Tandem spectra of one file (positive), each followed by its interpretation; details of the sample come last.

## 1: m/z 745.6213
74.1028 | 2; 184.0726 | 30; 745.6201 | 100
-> Ion C42H86N2O6P+, likely [M+H]+ of C42H85N2O6P; structure open. This scan alone may not settle the call. Observed at 408 s.
Peak formulas, by exact mass: 745.6201 C42H86N2O6P+ (precursor) | 184.0726 C5H15NO4P+

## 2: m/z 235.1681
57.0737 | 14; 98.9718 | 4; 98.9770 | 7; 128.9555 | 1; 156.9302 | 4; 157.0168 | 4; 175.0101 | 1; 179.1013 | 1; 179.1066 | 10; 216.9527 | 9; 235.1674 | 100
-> The ion is C15H23O2+. This scan alone may not settle the call. Observed at 204 s.

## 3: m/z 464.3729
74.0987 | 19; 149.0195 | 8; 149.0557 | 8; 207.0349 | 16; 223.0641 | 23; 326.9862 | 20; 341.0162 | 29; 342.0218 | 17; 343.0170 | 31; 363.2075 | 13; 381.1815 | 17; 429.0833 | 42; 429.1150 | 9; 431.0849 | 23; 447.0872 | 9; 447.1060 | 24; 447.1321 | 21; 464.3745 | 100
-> Reads as siloxane background ion. This scan alone may not settle the call. Observed at 206 s.

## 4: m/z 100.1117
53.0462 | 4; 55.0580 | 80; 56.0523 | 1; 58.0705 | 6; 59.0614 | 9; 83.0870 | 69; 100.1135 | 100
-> The ion is C6H14N+. Observed at 147 s.

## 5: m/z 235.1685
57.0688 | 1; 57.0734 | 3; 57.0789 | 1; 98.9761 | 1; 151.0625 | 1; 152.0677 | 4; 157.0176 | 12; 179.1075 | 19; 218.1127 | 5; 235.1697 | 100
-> The ion is C15H23O2+. This scan alone may not settle the call. Observed at 153 s.

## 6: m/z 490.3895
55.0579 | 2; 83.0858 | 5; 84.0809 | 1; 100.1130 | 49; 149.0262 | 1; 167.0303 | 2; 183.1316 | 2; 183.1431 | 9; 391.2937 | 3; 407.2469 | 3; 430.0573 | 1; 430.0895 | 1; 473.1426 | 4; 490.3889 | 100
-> Best ion formula, uncertain: C30H52NO4+. This scan alone may not settle the call. Observed at 225 s.
Peak formulas, by exact mass: 490.3889 C30H52NO4+ (precursor) | 100.1130 C6H14N+ | 83.0858 C6H11+

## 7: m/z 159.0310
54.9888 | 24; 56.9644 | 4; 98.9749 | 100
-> Reads as inorganic or metal-containing ion. Observed at 129 s.

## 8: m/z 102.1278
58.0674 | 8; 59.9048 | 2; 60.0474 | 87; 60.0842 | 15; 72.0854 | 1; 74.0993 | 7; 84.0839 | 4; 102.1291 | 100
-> Best ion formula, uncertain: C6H16N+. Observed at 400 s.

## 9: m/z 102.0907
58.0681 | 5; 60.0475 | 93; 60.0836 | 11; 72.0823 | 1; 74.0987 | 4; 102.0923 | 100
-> Best ion formula, uncertain: C5H12NO+. Observed at 137 s.

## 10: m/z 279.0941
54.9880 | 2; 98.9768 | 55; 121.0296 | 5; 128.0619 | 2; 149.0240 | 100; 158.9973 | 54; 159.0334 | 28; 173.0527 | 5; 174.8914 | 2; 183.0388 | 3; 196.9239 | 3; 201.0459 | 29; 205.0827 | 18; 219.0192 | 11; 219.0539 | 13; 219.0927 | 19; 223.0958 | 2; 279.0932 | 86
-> The ion is C18H16OP+. Some main peaks are unassigned, so the spectrum may be mixed. Observed at 73 s.

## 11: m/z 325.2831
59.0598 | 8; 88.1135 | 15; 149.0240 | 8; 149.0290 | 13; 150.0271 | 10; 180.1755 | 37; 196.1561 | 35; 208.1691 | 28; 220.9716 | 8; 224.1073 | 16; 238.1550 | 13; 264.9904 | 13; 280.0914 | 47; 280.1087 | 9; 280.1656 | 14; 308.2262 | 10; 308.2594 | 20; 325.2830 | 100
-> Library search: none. No formula scored well. Neutral losses: NH3 to 308.2594. By mass alone: 88.1135 C5H14N+, 59.0598 C2H7N2+. Observed at 71 s.

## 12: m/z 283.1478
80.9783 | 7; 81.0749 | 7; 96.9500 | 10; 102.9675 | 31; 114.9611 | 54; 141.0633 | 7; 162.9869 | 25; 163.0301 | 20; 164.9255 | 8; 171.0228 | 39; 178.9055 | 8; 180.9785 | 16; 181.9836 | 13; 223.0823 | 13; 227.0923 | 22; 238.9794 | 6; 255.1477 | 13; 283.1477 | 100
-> Ion C12H28O3PS+, likely [M+H]+ of C12H27O3PS; structure open. Observed at 399 s.

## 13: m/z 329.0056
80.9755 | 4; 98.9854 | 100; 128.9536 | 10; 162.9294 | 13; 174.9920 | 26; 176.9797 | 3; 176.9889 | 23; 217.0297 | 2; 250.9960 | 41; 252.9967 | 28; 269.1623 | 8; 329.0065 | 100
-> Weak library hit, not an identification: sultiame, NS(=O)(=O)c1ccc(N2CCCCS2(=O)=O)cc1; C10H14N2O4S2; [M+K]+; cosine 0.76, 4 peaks. No formula scored well. Observed at 139 s.

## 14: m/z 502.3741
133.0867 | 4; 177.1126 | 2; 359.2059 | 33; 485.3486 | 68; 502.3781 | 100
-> Ion C27H52NO7+, likely [M+NH4]+ of C27H48O7; structure open. This scan alone may not settle the call. Observed at 93 s.
Peak formulas, by exact mass: 502.3781 C27H52NO7+ (precursor) | 485.3486 C27H49O7+ loss of NH3 | 359.2059 C18H31O7+ loss of C9H21N
Ranked candidates for C27H48O7 [M+NH4]+: 8% CCCCCCCCCc1ccc(OCCOCCOCCOCCOCCOCCO)cc1 | 7% CCCCCCC(C)(C)c1ccc(OCCOCCOCCOCCOCCOCCO)cc1 | 85% none of these

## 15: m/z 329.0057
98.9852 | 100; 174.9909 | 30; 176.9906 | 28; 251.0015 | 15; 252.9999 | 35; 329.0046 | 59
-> Best ion formula, uncertain: C9H19Cl3O4P+. What was isolated is the M+2 isotope of that ion. Observed at 222 s.

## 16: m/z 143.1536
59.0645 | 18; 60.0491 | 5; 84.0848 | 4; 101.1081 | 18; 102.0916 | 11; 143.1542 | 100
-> Ion C8H19N2+, likely [M+H]+ of C8H18N2; structure open. Observed at 380 s.

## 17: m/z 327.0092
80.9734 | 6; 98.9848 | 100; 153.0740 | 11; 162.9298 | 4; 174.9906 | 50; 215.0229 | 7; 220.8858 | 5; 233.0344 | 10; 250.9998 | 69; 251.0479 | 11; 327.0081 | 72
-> Ion C9H19Cl3O4P+, likely [M+H]+ of C9H18Cl3O4P; structure open. Observed at 220 s.

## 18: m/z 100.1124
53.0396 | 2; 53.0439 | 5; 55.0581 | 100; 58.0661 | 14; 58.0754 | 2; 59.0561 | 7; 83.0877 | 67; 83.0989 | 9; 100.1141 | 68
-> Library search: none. No formula scored well. Neutral losses: C3H6 to 58.0661. By mass alone: 58.0661 C3H8N+. Observed at 380 s.

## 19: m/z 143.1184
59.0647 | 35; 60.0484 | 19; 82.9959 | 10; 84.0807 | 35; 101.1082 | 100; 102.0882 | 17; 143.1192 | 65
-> Ion C7H15N2O+, likely [M+H]+ of C7H14N2O; structure open. Observed at 226 s.
Peak formulas, by exact mass: 143.1192 C7H15N2O+ (precursor) | 101.1082 C5H13N2+ loss of C2H2O | 84.0807 C5H10N+ loss of C2H5NO

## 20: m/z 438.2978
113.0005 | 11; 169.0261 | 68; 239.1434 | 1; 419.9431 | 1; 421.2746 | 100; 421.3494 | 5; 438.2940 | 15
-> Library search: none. Candidate ion formulas, none certain: C21H45NO6P+ (score 0.60, explains 87%); C26H41NNaO3+ (score 0.14, explains 87%). If C21H45NO6P+: fragments: 421.2746 C21H42O6P+, 169.0261 C4H10O5P+, 113.0005 CH6O4P+. Neutral losses: NH3 to 421.2746. Observed at 196 s.

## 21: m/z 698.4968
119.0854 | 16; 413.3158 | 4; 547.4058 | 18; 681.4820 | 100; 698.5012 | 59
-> Best ion formula, uncertain: C42H68NO7+. Some main peaks are unassigned, so the spectrum may be mixed. Observed at 366 s.

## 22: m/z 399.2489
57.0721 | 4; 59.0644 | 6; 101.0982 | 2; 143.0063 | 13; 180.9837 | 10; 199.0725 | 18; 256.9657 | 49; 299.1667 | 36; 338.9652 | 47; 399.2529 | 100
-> Best ion formula, uncertain: C18H40O7P+. Some main peaks are unassigned, so the spectrum may be mixed. Observed at 131 s.

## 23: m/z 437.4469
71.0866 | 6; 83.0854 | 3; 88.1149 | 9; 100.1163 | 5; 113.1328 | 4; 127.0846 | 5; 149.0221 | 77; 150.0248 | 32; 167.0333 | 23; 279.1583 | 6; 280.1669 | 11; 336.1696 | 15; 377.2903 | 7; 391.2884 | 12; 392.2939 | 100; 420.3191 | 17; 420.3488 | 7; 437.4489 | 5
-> The ion is C28H57N2O+. This scan alone may not settle the call. Some main peaks are unassigned, so the spectrum may be mixed. Observed at 270 s.

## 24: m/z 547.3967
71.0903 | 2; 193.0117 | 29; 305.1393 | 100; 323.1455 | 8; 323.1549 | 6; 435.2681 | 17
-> Ion C33H55O6+, likely [M+H]+ of C33H54O6; structure open. Likely class: Benzene and substituted derivatives. Observed at 403 s.
Peak formulas, by exact mass: 305.1393 C17H21O5+ | 193.0117 C9H5O5+
Ranked candidates for C33H54O6 [M+H]+: 30% Tris(2-ethylhexyl)trimellitate, CCCCC(CC)COC(=O)c1ccc(C(=O)OCC(CC)CCCC)c(C(=O)OCC(CC)CCCC)c1 | 15% trioctyl benzene-1,2,4-tricarboxylate, CCCCCCCCOC(=O)c1ccc(C(=O)OCCCCCCCC)c(C(=O)OCCCCCCCC)c1 | 14% tris(6-methylheptyl) benzene-1,2,4-tricarboxylate, CC(C)CCCCCOC(=O)c1ccc(C(=O)OCCCCCC(C)C)c(C(=O)OCCCCCC(C)C)c1 | 41% none of these

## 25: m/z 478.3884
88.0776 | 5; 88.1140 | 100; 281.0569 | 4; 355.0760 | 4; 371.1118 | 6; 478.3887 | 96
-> The ion is C29H52NO4+. This scan alone may not settle the call. Observed at 197 s.

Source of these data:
Method: positive ion mode
Material: lipid standards
Run type: standard
Dataset: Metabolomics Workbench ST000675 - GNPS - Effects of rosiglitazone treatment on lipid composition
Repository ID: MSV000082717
